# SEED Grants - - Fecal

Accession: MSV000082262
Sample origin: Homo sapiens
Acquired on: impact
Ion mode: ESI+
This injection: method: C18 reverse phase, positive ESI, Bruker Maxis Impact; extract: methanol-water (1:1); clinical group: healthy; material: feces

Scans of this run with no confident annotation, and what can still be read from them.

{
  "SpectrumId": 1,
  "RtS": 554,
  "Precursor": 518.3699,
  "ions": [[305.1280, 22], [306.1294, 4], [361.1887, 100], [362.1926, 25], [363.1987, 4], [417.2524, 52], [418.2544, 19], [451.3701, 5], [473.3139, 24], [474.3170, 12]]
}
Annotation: Mass differences fit C2H7N to 473.3139. Ranked ion formulas (unconfirmed): C27H52NO8+ 0.32.

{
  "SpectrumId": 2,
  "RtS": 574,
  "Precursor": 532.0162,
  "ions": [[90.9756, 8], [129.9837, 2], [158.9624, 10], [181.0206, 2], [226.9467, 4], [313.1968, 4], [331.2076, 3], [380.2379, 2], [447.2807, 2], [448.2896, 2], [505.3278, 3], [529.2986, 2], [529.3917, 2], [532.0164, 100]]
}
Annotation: Likely inorganic or metal-containing ion. A better scan would help confirm this.

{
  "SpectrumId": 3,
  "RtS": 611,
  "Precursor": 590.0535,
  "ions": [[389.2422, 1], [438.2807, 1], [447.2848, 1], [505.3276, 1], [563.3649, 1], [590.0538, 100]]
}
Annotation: Likely inorganic or metal-containing ion. A better scan would help confirm this.

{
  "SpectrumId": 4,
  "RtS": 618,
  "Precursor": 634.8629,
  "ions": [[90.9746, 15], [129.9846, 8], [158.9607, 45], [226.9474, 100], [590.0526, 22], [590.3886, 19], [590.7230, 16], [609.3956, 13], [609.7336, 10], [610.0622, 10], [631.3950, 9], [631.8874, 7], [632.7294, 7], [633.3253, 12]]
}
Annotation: Likely inorganic or metal-containing ion.

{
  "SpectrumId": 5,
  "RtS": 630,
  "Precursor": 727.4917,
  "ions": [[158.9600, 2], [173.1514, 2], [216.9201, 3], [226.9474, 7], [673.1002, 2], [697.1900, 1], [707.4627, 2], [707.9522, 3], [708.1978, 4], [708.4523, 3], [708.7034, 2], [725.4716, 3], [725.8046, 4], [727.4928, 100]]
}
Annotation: Unknown.

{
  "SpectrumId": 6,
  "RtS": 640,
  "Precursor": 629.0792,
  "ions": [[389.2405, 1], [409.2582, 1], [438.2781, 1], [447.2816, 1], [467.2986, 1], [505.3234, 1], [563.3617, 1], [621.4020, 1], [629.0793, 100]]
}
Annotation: Likely inorganic or metal-containing ion. A better scan would help confirm this.

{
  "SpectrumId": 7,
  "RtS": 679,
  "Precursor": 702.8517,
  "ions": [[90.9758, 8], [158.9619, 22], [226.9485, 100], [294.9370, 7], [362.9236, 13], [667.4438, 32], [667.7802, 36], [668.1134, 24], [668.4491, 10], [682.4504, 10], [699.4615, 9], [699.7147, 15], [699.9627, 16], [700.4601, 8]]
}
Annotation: Likely salt cluster ion: C7H14O21P2Na9+. A better scan would help confirm this.

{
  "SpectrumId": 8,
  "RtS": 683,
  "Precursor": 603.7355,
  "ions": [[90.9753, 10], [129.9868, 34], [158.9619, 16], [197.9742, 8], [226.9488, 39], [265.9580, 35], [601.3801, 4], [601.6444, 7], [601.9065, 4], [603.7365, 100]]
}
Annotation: Likely inorganic or metal-containing ion.
